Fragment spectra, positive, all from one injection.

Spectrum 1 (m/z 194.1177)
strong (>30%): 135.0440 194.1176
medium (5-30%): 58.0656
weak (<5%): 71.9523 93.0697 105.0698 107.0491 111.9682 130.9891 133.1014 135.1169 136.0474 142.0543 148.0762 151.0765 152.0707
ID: Tentatively (4-carboxyphenyl)methyl-trimethylazanium, C[N+](C)(C)Cc1ccc(C(=O)O)cc1 (C11H16NO2, [M]+). tR 3.5 min.
Candidates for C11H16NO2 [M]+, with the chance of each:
  (4-carboxyphenyl)methyl-trimethylazanium, C[N+](C)(C)Cc1ccc(C(=O)O)cc1, p=0.57
  (3-carboxyphenyl)methyl-trimethylazanium, C[N+](C)(C)Cc1cccc(C(=O)O)c1, p=0.06
  not listed, p=0.37
Fragment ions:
  194.1176 C11H16NO2+ precursor
  135.0440 C8H7O2+
  107.0491 C7H7O+
  58.0656 C3H8N+

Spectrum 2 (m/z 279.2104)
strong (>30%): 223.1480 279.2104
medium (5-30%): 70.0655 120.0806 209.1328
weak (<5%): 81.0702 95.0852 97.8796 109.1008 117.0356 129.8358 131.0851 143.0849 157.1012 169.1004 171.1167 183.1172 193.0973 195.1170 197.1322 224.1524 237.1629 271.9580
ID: Precursor loses C4H8 to 223.1480. Small ions: 157.1012 C12H13+, 143.0849 C11H11+, 109.1008 C8H13+, 81.0702 C6H9+, 70.0655 C4H8N+. Possible markers: 70.0655 (proline immonium). tR 3.6 min.

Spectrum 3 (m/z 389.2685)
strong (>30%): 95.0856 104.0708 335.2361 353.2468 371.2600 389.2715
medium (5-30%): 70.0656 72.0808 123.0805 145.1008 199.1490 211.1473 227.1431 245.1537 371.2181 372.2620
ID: Precursor loses 2 H2O to 353.2468, 3 H2O to 335.2361. Small ions: 145.1008 C11H13+, 123.0805 C8H11O+, 104.0708 C4H10NO2+, 95.0856 C7H11+, 72.0808 C4H10N+, 70.0656 C4H8N+. tR 3.7 min.

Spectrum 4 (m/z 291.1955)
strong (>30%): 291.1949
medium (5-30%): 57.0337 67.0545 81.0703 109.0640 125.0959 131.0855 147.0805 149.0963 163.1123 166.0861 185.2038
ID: Likely the lipid FA 18:5;O (C18H26O3, [M+H]+). tR 3.7 min.
Fragment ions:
  291.1949 C18H27O3+ precursor
  163.1123 C11H15O+
  149.0963 C10H13O+
  147.0805 C10H11O+
  131.0855 C10H11+
  125.0959 C8H13O+
  109.0640 C7H9O+
  81.0703 C6H9+
  67.0545 C5H7+
  57.0337 C3H5O+

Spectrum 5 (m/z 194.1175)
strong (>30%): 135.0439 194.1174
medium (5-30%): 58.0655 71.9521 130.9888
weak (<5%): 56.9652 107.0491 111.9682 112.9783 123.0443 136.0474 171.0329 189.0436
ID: C11H16NO2+; most likely C11H16NO2 as [M]+. No structure assigned. tR 3.7 min.
Candidates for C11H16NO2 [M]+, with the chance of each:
  (4-carboxyphenyl)methyl-trimethylazanium, C[N+](C)(C)Cc1ccc(C(=O)O)cc1, p=0.48
  (3-carboxyphenyl)methyl-trimethylazanium, C[N+](C)(C)Cc1cccc(C(=O)O)c1, p=0.03
  not listed, p=0.49
Fragment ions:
  194.1174 C11H16NO2+ precursor
  135.0439 C8H7O2+
  58.0655 C3H8N+

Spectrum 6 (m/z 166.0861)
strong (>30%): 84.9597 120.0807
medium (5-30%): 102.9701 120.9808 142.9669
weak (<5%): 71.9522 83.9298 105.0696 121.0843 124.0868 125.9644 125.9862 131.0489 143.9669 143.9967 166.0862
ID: Composition C9H12NO2+; not identified further. Some main peaks are unassigned, so the spectrum may be mixed. tR 3.7 min.

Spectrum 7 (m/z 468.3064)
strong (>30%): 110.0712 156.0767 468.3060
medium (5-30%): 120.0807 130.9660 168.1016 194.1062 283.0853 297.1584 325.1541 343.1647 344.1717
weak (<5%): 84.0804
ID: C24H42N3O6+; most likely C24H41N3O6 as [M+H]+. No structure assigned. tR 3.8 min.
Candidates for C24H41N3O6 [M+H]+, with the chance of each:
  CCCCCCCCC1OOC(CCCCCCCC(=O)NC(Cc2cnc[nH]2)C(=O)O)O1 (in silico), p=0.12
  not listed, p=0.88
Fragment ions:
  468.3060 C24H42N3O6+ precursor
  168.1016 C9H14NO2+
  156.0767 C6H10N3O2+
  120.0807 C8H10N+
  110.0712 C5H8N3+
  84.0804 C5H10N+

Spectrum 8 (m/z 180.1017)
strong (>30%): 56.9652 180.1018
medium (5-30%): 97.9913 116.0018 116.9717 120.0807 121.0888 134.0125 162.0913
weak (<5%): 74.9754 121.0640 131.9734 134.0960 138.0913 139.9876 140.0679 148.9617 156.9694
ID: Composition C10H14NO2+; not identified further. tR 3.9 min.

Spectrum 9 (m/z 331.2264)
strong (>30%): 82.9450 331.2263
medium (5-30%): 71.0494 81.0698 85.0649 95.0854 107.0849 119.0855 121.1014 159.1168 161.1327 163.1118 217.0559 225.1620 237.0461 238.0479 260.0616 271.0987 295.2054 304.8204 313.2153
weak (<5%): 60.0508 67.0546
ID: C21H31O3+; most likely C21H30O3 as [M+H]+. No structure assigned. Some main peaks are unassigned, so the spectrum may be mixed. tR 4.0 min.

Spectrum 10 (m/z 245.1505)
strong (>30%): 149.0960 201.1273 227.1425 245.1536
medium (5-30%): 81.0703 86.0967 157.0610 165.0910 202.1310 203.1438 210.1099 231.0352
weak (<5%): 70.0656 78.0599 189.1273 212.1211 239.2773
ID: Best ion formula, uncertain: C16H21O2+. tR 4.0 min.
Fragment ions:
  245.1536 C16H21O2+ precursor
  227.1425 C16H19O+
  203.1438 C14H19O+
  201.1273 C14H17O+
  189.1273 C13H17O+
  165.0910 C10H13O2+
  149.0960 C10H13O+
  81.0703 C6H9+

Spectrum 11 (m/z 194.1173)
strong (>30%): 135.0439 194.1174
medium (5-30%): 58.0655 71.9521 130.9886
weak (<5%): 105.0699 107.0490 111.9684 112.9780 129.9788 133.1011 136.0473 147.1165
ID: C11H16NO2+; most likely C11H16NO2 as [M]+. No structure assigned. tR 4.1 min.
Candidates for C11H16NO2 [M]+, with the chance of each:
  (4-carboxyphenyl)methyl-trimethylazanium, C[N+](C)(C)Cc1ccc(C(=O)O)cc1, p=0.48
  (3-carboxyphenyl)methyl-trimethylazanium, C[N+](C)(C)Cc1cccc(C(=O)O)c1, p=0.03
  not listed, p=0.49
Fragment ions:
  194.1174 C11H16NO2+ precursor
  135.0439 C8H7O2+
  107.0490 C7H7O+
  58.0655 C3H8N+

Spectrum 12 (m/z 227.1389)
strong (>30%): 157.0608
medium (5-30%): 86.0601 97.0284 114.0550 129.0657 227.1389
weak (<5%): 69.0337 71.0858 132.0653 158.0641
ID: [M+H]+ of C11H18N2O3, probably pentobarbital, CCCC(C)C1(CC)C(=O)NC(=O)NC1=O. Likely class: Azolidines. tR 4.1 min.
Candidates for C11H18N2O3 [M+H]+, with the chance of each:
  pentobarbital, CCCC(C)C1(CC)C(=O)NC(=O)NC1=O, p=0.74
  not listed, p=0.26
Fragment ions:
  227.1389 C11H19N2O3+ precursor
  157.0608 C6H9N2O3+ (piece *C1(CC)C(=O)NC(=O)NC1=O)
  129.0657 C5H9N2O2+
  114.0550 C5H8NO2+
  97.0284 C5H5O2+
  86.0601 C4H8NO+
  69.0337 C4H5O+

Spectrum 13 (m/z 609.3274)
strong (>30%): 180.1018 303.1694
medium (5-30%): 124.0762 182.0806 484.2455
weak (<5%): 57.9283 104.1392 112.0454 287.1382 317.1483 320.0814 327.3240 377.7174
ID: C33H45N4O7+; most likely C33H44N4O7 as [M+H]+. No structure assigned. Likely class: Tetrapyrroles and derivatives. tR 4.3 min.
Candidates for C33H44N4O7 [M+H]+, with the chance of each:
  CCC1=C(C)C(Cc2[nH]c(Cc3[nH]c(CC4NC(=O)C(C)=C4CCO)c(C)c3CCC(=O)O)c(CCC(=O)O)c2C)NC1=O, p=0.30
  CC=C1C(=O)NC(Cc2[nH]c(Cc3[nH]c(=CC4NC(=O)C(C)C4CC)c(=CO)c3CCC(=O)O)c(CCC(=O)O)c2C)C1C, p=0.04
  CCC1C(=O)NC(Cc2[nH]c(Cc3[nH]c(C=C4NC(=O)C(C)C4CC)c(C)c3CCC(=O)O)c(CCC(=O)O)c2C)C1=CO, p=0.04
  not listed, p=0.62
Fragment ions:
  303.1694 C17H23N2O3+
  182.0806 C9H12NO3+
  180.1018 C10H14NO2+
  124.0762 C7H10NO+

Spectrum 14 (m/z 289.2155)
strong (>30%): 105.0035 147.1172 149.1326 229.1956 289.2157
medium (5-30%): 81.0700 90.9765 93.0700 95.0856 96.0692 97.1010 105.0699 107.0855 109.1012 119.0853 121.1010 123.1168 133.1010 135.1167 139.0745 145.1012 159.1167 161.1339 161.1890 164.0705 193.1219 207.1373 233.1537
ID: Composition C19H29O2+; not identified further. tR 4.3 min.
Candidates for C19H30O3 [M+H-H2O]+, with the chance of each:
  Oxandrolone, CC12COC(=O)CC1CCC1C2CCC2(C)C1CCC2(C)O, p=0.12
  CC12CCC3C(CCC4CC(O)CCC43C)C1CC(=O)OC2, p=0.04
  not listed, p=0.84
Fragment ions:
  289.2157 C19H29O2+ precursor
  233.1537 C15H21O2+
  229.1956 C17H25+
  207.1373 C13H19O2+
  193.1219 C12H17O2+
  159.1167 C12H15+
  149.1326 C11H17+
  147.1172 C11H15+
  145.1012 C11H13+
  139.0745 C8H11O2+
  135.1167 C10H15+
  133.1010 C10H13+
  123.1168 C9H15+
  121.1010 C9H13+
  119.0853 C9H11+
  109.1012 C8H13+
  107.0855 C8H11+
  105.0699 C8H9+
  97.1010 C7H13+
  95.0856 C7H11+
  93.0700 C7H9+
  81.0700 C6H9+

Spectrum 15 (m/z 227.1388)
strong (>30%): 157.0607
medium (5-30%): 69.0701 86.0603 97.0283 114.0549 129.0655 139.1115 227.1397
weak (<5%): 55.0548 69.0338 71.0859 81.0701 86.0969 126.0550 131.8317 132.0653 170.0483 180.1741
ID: [M+H]+ of C11H18N2O3, probably pentobarbital, CCCC(C)C1(CC)C(=O)NC(=O)NC1=O. Likely class: Diazines. tR 4.3 min.
Candidates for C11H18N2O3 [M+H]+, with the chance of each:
  pentobarbital, CCCC(C)C1(CC)C(=O)NC(=O)NC1=O, p=0.83
  5-ethyl-5-pentan-3-yl-1,3-diazinane-2,4,6-trione, CCC(CC)C1(CC)C(=O)NC(=O)NC1=O, p=0.04
  Amobarbital, CCC1(CCC(C)C)C(=O)N=C(O)NC1=O, p=0.03
  not listed, p=0.10
Fragment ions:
  227.1397 C11H19N2O3+ precursor
  157.0607 C6H9N2O3+ (piece *C1(CC)C(=O)NC(=O)NC1=O)
  139.1115 C9H15O+
  129.0655 C5H9N2O2+
  114.0549 C5H8NO2+
  97.0283 C5H5O2+
  86.0603 C4H8NO+
  69.0701 C5H9+

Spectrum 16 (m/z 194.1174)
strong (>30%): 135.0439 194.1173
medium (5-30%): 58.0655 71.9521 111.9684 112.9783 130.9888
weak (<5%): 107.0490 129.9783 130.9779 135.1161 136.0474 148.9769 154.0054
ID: C11H16NO2+; most likely C11H16NO2 as [M]+. No structure assigned. tR 4.3 min.
Candidates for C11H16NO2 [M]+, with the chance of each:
  (4-carboxyphenyl)methyl-trimethylazanium, C[N+](C)(C)Cc1ccc(C(=O)O)cc1, p=0.48
  (3-carboxyphenyl)methyl-trimethylazanium, C[N+](C)(C)Cc1cccc(C(=O)O)c1, p=0.03
  not listed, p=0.49
Fragment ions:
  194.1173 C11H16NO2+ precursor
  135.0439 C8H7O2+
  107.0490 C7H7O+
  58.0655 C3H8N+

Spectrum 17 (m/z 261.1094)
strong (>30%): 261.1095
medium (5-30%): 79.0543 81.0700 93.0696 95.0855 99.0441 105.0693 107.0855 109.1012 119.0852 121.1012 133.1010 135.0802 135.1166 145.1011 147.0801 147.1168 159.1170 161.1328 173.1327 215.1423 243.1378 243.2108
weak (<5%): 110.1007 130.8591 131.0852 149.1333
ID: C13H18NaO4+; most likely C13H18O4 as [M+Na]+. No structure assigned. A better scan would help confirm this. tR 4.4 min.
Fragment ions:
  261.1095 C13H18NaO4+ precursor
  159.1170 C12H15+
  149.1333 C11H17+
  147.1168 C11H15+
  147.0801 C10H11O+
  145.1011 C11H13+
  135.1166 C10H15+
  135.0802 C9H11O+
  133.1010 C10H13+
  131.0852 C10H11+
  121.1012 C9H13+
  119.0852 C9H11+
  109.1012 C8H13+
  107.0855 C8H11+
  105.0693 C8H9+
  99.0441 C5H7O2+
  95.0855 C7H11+
  93.0696 C7H9+
  81.0700 C6H9+
  79.0543 C6H7+

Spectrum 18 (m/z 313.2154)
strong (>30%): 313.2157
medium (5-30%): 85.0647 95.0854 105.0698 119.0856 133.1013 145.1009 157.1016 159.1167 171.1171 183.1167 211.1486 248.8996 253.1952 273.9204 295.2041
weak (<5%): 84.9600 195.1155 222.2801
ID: Composition C21H29O2+; not identified further. Likely class: Steroids and steroid derivatives. tR 4.4 min.
Fragment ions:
  313.2157 C21H29O2+ precursor
  253.1952 C19H25+
  211.1486 C16H19+
  183.1167 C14H15+
  171.1171 C13H15+
  159.1167 C12H15+
  157.1016 C12H13+
  145.1009 C11H13+
  133.1013 C10H13+
  119.0856 C9H11+
  105.0698 C8H9+
  95.0854 C7H11+
  85.0647 C5H9O+

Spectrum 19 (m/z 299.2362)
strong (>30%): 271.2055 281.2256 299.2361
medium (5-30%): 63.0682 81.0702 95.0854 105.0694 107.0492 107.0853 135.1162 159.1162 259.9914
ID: Composition C21H31O+; not identified further. A better scan would help confirm this. tR 4.4 min.
Fragment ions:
  299.2361 C21H31O+ precursor
  281.2256 C21H29+
  271.2055 C19H27O+
  159.1162 C12H15+
  135.1162 C10H15+
  107.0853 C8H11+
  107.0492 C7H7O+
  105.0694 C8H9+
  95.0854 C7H11+
  81.0702 C6H9+

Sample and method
Source: Rattus
Acquired on: Q Exactive
Preparation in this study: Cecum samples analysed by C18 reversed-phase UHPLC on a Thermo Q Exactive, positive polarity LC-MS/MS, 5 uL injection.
Material: cecum
Method: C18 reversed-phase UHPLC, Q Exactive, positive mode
Dataset: SEED - Rat Cecum
Keywords: SEED, CMI, rat, cecum
